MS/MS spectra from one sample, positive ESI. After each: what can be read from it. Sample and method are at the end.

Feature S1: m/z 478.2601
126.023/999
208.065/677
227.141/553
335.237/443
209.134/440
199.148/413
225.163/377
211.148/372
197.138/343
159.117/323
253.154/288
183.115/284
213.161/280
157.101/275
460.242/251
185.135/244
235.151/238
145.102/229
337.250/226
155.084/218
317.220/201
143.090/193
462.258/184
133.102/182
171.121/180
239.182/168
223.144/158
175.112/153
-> The ion is C26H40NO5S+. Possibly formed in the source. Confidence 0.98. Retention time: 3.8 min.
Annotated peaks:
133.102: C10H13+
143.090: C8H15S+
145.102: C11H13+
155.084: C12H11+
157.101: C12H13+
159.117: C12H15+
171.121: C10H19S+
175.112: C12H15O+
183.115: C14H15+
185.135: C11H21S+
199.148: C15H19+
208.065: C7H14NO4S+
209.134: C13H21S+
211.148: C16H19+
225.163: C17H21+
227.141: C16H19O+
235.151: C15H23S+
239.182: C15H27S+
337.250: C24H33O+

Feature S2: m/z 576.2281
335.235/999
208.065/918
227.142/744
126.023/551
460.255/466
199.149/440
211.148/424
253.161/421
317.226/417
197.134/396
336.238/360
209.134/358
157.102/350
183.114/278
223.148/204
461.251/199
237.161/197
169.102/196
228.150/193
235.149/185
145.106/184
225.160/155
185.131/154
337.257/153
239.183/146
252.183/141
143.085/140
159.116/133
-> Tentative composition C26H42NO9S2+. This scan alone may not settle the call. Confidence 0.77. Retention time: 3.7 min.
Annotated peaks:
126.023: C2H8NO3S+
143.085: C11H11+
159.116: C12H15+
169.102: C13H13+
185.131: C14H17+
197.134: C12H21S+
199.149: C15H19+
209.134: C13H21S+
211.148: C16H19+
223.148: C17H19+
227.142: C16H19O+
235.149: C18H19+
239.183: C15H27S+
253.161: C15H25OS+
317.226: C24H29+
335.235: C24H31O+
461.251: C26H37O7+

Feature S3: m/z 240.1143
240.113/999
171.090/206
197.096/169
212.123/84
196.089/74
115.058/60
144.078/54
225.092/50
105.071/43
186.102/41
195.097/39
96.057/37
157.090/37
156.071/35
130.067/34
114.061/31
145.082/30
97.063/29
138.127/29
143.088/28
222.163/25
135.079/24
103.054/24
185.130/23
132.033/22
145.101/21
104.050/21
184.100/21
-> Low-mass fragments fit 145.101 C11H13+, 104.050 C7H6N+, 103.054 C8H7+. No confident formula. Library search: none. Retention time: 3.8 min.

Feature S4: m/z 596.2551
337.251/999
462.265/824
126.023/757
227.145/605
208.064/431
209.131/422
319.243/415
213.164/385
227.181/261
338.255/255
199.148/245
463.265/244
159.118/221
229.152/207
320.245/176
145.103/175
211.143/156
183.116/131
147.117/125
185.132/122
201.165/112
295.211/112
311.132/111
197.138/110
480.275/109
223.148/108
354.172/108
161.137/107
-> [M+H]+ of C26H45NO10S2; a weak lead is 3-Sulfocholyltaurine, CC(CCC(=O)NCCS(=O)(=O)O)C1CCC2C3C(O)CC4CC(OS(=O)(=O)O)CCC4(C)C3CC(O)C12C or something close to it. Confidence 0.52. Retention time: 3.7 min.
Possible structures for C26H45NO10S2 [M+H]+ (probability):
3-Sulfocholyltaurine, CC(CCC(=O)NCCS(=O)(=O)O)C1CCC2C3C(O)CC4CC(OS(=O)(=O)O)CCC4(C)C3CC(O)C12C 0.40
CC(CCC(=O)NCCS(=O)(=O)O)C1CCC2C3C(OS(=O)(=O)O)CC4CC(O)CCC4(C)C3CC(O)C12C 0.13
CC(CCC(=O)NCCS(=O)(=O)O)C1CCC2C3C(OS(=O)(=O)O)C(O)C4CC(O)CCC4(C)C3CCC12C 0.06
something else 0.41
Annotated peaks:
126.023: C2H8NO3S+
145.103: C8H17S+
147.117: C11H15+
159.118: C12H15+
161.137: C9H21S+
183.116: C14H15+
185.132: C14H17+
199.148: C15H19+
201.165: C15H21+
208.064: C7H14NO4S+
209.131: C16H17+
213.164: C16H21+
223.148: C17H19+
227.145: C13H23OS+
295.211: C14H31O6+
337.251: C24H33O+
354.172: C18H28NO4S+

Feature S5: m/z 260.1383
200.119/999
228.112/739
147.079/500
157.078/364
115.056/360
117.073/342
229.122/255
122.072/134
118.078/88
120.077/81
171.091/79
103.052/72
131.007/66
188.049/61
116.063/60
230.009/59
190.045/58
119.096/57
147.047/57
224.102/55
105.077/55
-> Tentative composition C14H18N3O2+. Retention time: 2.5 min.

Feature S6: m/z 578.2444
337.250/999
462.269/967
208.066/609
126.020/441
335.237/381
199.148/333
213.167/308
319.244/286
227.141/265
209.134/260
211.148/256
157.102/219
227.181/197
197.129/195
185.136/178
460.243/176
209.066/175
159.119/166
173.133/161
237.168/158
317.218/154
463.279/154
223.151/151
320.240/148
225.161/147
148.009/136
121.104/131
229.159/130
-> [M+H-H2O]+ of C26H45NO10S2; a weak lead is 3-Sulfocholyltaurine, CC(CCC(=O)NCCS(=O)(=O)O)C1CCC2C3C(O)CC4CC(OS(=O)(=O)O)CCC4(C)C3CC(O)C12C or something close to it. Likely class: Steroids and steroid derivatives. Confidence 0.51. Retention time: 3.5 min.
Possible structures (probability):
3-Sulfocholyltaurine, CC(CCC(=O)NCCS(=O)(=O)O)C1CCC2C3C(O)CC4CC(OS(=O)(=O)O)CCC4(C)C3CC(O)C12C as [M+H-H2O]+ 0.37
CC(CCC(=O)NCCS(=O)(=O)O)C1CCC2C3C(O)C=C4CC(OS(=O)(=O)O)CCC4(C)C3CCC12C as [M+H]+ 0.06
CC(CCC(=O)NCCS(=O)(=O)O)C1CCC2C3C(OS(=O)(=O)O)CC4CC(O)CCC4(C)C3CC(O)C12C as [M+H-H2O]+ 0.05
something else 0.52
Annotated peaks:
126.020: C2H8NO3S+
157.102: C12H13+
159.119: C9H19S+
173.133: C13H17+
185.136: C11H21S+
199.148: C15H19+
209.134: C13H21S+
211.148: C16H19+
213.167: C13H25S+
223.151: C14H23S+
227.141: C16H19O+
227.181: C14H27S+
229.159: C16H21O+
319.244: C21H35S+
335.237: C24H31O+
337.250: C24H33O+

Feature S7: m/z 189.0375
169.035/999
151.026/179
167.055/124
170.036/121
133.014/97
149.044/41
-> Tentative composition C5H10NaO6+. Another ion of the same compound would help confirm this. Some main peaks are unassigned, so the spectrum may be mixed. Retention time: 3.1 min.

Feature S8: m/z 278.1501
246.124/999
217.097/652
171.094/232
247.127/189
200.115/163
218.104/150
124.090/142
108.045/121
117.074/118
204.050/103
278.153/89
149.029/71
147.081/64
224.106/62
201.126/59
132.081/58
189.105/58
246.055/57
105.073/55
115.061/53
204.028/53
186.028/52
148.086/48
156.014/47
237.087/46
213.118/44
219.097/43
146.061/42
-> Neutral losses: CH4O to 246.124. Low-mass fragments fit 132.081 C9H10N+. Candidate ion formulas, none certain: C12H25NO4P+ (score 0.37, explains 58%). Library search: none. Retention time: 2.8 min.

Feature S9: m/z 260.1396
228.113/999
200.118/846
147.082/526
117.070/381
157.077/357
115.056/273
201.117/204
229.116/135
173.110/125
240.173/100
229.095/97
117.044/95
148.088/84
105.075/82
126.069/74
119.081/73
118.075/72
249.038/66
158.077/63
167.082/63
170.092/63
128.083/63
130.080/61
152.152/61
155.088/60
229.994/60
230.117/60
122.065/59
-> Neutral losses: CH4O to 228.113, C2H4O2 to 200.118. Low-mass fragments fit 117.070 C9H9+. No confident formula. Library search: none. Retention time: 2.9 min.

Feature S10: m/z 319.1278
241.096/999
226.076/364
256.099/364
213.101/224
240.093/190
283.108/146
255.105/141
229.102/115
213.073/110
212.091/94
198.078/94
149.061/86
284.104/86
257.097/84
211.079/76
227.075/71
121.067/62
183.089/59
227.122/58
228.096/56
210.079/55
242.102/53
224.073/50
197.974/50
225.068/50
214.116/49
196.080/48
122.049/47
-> Tentative composition C16H19N2O5+. Another ion of the same compound would help confirm this. Confidence 0.85. Retention time: 3.3 min.
Annotated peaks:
212.091: C10H14NO4+
213.101: C13H13N2O+
241.096: C14H13N2O2+
242.102: C11H16NO5+
283.108: C16H15N2O3+

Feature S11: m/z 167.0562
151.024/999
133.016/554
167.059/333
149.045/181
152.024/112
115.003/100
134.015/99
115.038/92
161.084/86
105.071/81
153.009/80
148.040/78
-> Neutral losses: H2O to 149.045. Candidate ion formulas, none certain: C6H7N4O2+ (score 0.93, explains 54%). If right, neutral C6H6N4O2, [M+H]+. Assuming C6H7N4O2+: fragments: 151.024 C5H3N4O2+, 149.045 C6H5N4O+. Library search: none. Retention time: 3.1 min.

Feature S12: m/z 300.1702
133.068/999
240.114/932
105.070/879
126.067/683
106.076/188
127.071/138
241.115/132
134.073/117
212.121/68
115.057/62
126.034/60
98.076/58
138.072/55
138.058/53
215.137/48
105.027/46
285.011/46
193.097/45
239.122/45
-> Tentative composition C17H22N3O2+. Confidence 0.70. Retention time: 3.9 min.
Annotated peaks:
105.070: C8H9+
193.097: C10H13N2O2+

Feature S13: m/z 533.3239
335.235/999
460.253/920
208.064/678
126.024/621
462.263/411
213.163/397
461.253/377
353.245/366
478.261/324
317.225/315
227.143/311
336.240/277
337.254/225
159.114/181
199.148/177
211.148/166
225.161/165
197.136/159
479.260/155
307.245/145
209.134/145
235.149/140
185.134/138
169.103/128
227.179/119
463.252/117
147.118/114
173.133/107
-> [M+NH4]+ of C26H45NO7S; a weak lead is Taurocholic acid, CC(CCC(=O)NCCS(=O)(=O)O)C1CCC2C3C(O)CC4CC(O)CCC4(C)C3CC(O)C12C or something close to it. This scan alone may not settle the call. Confidence 0.54. Retention time: 3.9 min.
Annotated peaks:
159.114: C7H15N2O2+
173.133: C13H17+
185.134: C11H21S+
197.136: C12H21S+
199.148: C15H19+
208.064: C7H14NO4S+
209.134: C13H21S+
211.148: C16H19+
213.163: C16H21+
225.161: C12H21N2O2+
227.143: C16H19O+
227.179: C17H23+
307.245: C20H35S+
317.225: C16H33N2O2S+
461.253: C23H41O7S+

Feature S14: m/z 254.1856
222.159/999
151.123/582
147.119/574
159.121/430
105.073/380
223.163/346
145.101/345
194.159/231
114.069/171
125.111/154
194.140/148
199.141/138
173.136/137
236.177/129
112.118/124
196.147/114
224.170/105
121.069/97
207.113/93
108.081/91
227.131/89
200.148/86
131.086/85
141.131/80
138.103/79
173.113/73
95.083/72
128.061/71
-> Neutral losses: H2O to 236.177, CH4O to 222.159. Low-mass fragments fit 151.123 C9H15N2+, 145.101 C11H13+, 108.081 C7H10N+. No confident formula. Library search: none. Retention time: 3.8 min.

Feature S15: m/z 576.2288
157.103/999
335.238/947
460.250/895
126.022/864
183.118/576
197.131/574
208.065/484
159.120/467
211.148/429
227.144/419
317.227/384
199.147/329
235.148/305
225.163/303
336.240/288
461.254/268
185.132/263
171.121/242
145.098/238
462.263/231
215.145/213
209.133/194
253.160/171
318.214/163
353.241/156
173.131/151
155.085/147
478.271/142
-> Tentative composition C26H42NO9S2+. Confidence 0.65. Retention time: 3.2 min.
Possible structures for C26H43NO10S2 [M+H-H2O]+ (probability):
CC(CCC(=O)NCCS(=O)(=O)O)C1C=CC2C3C(O)CC4CC(OS(=O)(=O)O)CCC4(C)C3CC(O)C12C (in silico) 0.17
something else 0.83
Annotated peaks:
126.022: C2H8NO3S+
155.085: C12H11+
159.120: C9H19S+
171.121: C10H19S+
173.131: C13H17+
183.118: C11H19S+
185.132: C14H17+
197.131: C15H17+
199.147: C15H19+
208.065: C7H14NO4S+
209.133: C16H17+
211.148: C16H19+
215.145: C12H23OS+
225.163: C17H21+
227.144: C16H19O+
235.148: C18H19+
460.250: C22H38NO9+

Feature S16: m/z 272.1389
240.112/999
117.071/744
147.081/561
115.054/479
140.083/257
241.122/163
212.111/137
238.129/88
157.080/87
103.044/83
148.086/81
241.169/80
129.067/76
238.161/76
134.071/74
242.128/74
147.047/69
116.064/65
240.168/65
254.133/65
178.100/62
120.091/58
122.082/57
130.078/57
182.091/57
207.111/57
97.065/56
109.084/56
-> Tentative composition C15H18N3O2+. Confidence 0.60. Retention time: 3.2 min.
Annotated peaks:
97.065: C6H9O+
115.054: C9H7+
117.071: C9H9+
134.071: C7H8N3+
147.081: C10H11O+
182.091: C8H12N3O2+
207.111: C11H15N2O2+
240.112: C14H14N3O+

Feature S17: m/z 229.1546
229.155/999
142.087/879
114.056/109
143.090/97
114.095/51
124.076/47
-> Tentative composition C11H21N2O3+. This scan alone may not settle the call. Retention time: 0.4 min.

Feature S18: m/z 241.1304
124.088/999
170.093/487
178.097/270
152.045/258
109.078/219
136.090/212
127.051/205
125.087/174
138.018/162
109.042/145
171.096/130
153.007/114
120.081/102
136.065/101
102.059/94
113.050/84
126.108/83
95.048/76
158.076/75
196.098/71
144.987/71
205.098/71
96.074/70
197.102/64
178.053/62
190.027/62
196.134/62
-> Ion C10H17N4O3+, likely [M+H]+ of C10H16N4O3; structure open. This scan alone may not settle the call. Confidence 0.71. Retention time: 0.5 min.
Possible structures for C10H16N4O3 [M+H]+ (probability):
Balenine, Cn1cnc(CC(NC(=O)CCN)C(=O)O)c1 0.13
something else 0.87
Annotated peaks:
120.081: C8H10N+
127.051: C5H7N2O2+
138.018: C6H4NO3+
152.045: C6H6N3O2+
170.093: C7H12N3O2+
178.097: C9H12N3O+
197.102: C8H13N4O2+

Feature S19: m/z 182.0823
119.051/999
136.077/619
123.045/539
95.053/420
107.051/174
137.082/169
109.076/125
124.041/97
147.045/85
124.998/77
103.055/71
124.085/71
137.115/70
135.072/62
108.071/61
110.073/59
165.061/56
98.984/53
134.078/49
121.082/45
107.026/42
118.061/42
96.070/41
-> Tentative composition C9H12NO3+. This scan alone may not settle the call. Some main peaks are unassigned, so the spectrum may be mixed. Retention time: 0.4 min.

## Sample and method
Source given for the study: animalia
MS platform: maXis
Preparation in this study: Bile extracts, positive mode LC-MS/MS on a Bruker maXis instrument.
Material: bile
Method: positive mode LC-MS/MS, maXis
Study: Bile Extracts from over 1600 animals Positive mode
Tags: Bile Acids, Animals, Bile Salts
